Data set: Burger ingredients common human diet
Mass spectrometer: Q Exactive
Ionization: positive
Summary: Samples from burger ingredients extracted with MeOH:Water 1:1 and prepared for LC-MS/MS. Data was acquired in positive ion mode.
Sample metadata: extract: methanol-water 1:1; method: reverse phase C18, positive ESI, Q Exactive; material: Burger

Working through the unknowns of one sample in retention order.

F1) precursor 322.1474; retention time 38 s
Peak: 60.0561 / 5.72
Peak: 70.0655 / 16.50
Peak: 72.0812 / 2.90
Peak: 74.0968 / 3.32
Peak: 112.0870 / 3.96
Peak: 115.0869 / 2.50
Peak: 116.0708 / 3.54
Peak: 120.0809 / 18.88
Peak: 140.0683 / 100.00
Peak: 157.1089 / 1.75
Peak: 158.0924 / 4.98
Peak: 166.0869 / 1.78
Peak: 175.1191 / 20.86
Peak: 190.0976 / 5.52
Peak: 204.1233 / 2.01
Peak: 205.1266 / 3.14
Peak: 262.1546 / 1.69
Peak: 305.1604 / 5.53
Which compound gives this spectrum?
Fragments with one fitting formula: 120.0809 C8H10N+, 70.0655 C4H8N+. Formula: undetermined. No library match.

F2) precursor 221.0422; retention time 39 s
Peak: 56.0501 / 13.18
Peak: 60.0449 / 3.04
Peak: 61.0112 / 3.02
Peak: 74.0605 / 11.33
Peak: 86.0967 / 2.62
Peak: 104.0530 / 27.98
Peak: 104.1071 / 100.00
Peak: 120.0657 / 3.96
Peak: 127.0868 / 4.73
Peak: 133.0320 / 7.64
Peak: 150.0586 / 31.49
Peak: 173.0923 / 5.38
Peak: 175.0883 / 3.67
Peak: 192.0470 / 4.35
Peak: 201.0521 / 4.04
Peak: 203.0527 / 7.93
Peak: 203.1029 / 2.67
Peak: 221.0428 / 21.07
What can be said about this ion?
Fragments with one fitting formula: 74.0605 C3H8NO+. Formula: undetermined. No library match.

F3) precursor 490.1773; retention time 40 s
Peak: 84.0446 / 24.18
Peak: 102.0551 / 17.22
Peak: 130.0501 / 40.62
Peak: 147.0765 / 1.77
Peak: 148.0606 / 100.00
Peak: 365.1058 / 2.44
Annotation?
Reads as magnesium adduct ion (MgC17H30N4O11+). Estimated probability 0.56.

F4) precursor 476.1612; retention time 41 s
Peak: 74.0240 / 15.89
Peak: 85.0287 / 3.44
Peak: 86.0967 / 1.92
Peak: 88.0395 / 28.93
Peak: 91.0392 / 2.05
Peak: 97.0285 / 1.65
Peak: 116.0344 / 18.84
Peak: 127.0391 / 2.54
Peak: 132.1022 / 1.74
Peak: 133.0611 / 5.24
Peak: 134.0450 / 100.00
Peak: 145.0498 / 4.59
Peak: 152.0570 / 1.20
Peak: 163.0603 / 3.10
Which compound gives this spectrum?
Fragments with one fitting formula: 116.0344 C4H6NO3+, 88.0395 C3H6NO2+, 74.0240 C2H4NO2+. Candidate ion formulas, none certain: C29H22N3O4+ (score 0.32, explains 93%). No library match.

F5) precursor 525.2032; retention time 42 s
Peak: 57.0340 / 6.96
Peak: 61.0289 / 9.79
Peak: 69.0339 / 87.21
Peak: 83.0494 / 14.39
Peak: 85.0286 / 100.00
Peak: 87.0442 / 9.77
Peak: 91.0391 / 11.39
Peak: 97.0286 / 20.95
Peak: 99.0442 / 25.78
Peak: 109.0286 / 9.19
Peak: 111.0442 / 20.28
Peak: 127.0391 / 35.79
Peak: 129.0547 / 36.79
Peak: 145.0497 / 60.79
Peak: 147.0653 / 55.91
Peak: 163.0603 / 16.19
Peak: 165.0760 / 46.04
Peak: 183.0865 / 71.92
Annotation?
Ion C18H37O17+, likely [M+H]+ of C18H36O17; structure open. Likely class: Fatty Acyls. Estimated probability 0.89.
Peak assignments: m/z 57.0340 C3H5O+ | m/z 61.0289 C2H5O2+ | m/z 69.0339 C4H5O+ | m/z 83.0494 C5H7O+ | m/z 85.0286 C4H5O2+ | m/z 87.0442 C4H7O2+ | m/z 91.0391 C3H7O3+ | m/z 97.0286 C5H5O2+ | m/z 99.0442 C5H7O2+ | m/z 109.0286 C6H5O2+ | m/z 111.0442 C6H7O2+ | m/z 127.0391 C6H7O3+ | m/z 129.0547 C6H9O3+ | m/z 145.0497 C6H9O4+ | m/z 147.0653 C6H11O4+ | m/z 163.0603 C6H11O5+ | m/z 165.0760 C6H13O5+ | m/z 183.0865 C6H15O6+

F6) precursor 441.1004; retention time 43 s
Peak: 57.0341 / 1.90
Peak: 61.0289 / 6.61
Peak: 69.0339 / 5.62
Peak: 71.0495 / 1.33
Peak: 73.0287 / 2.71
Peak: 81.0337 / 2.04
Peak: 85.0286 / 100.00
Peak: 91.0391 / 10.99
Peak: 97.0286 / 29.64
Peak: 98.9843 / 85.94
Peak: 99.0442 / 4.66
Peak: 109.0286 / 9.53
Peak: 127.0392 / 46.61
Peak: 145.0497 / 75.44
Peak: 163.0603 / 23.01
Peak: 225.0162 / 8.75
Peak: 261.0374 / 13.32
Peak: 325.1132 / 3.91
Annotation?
Ion C12H26O15P+, likely [M+H]+ of C12H25O15P; structure open. Estimated probability 0.86.
Peak assignments: m/z 61.0289 C2H5O2+ | m/z 69.0339 C4H5O+ | m/z 85.0286 C4H5O2+ | m/z 91.0391 C3H7O3+ | m/z 97.0286 C5H5O2+ | m/z 98.9843 H4O4P+ | m/z 99.0442 C5H7O2+ | m/z 109.0286 C6H5O2+ | m/z 127.0392 C6H7O3+ | m/z 145.0497 C6H9O4+ | m/z 163.0603 C6H11O5+ | m/z 225.0162 C6H10O7P+ | m/z 261.0374 C6H14O9P+ loss of C6H12O6

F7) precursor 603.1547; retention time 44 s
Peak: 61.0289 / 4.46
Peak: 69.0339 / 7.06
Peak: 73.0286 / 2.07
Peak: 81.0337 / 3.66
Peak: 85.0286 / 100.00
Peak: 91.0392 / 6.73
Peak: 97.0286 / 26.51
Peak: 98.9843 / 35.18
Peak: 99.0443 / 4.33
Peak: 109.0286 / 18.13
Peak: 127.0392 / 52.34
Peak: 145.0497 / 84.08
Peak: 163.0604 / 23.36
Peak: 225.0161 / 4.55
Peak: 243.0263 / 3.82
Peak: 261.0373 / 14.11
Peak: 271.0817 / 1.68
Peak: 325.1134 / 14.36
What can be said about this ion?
Fragments with one fitting formula: 163.0604 C6H11O5+, 145.0497 C6H9O4+, 127.0392 C6H7O3+, 109.0286 C6H5O2+, 97.0286 C5H5O2+, 91.0392 C3H7O3+, 85.0286 C4H5O2+, 69.0339 C4H5O+. Candidate ion formulas, none certain: C29H33O10P2+ (score 0.13, explains 98%). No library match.

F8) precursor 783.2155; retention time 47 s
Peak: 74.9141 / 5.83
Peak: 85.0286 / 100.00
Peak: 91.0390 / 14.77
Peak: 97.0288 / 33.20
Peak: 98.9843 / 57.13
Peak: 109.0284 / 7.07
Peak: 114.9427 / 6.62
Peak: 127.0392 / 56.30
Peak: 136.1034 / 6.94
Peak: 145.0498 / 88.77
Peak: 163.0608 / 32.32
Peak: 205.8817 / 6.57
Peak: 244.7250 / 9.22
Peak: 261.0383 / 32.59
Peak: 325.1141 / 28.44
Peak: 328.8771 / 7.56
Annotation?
Fragments with one fitting formula: 163.0608 C6H11O5+, 145.0498 C6H9O4+, 127.0392 C6H7O3+, 109.0284 C6H5O2+, 97.0288 C5H5O2+, 91.0390 C3H7O3+, 85.0286 C4H5O2+. Formula: undetermined. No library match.
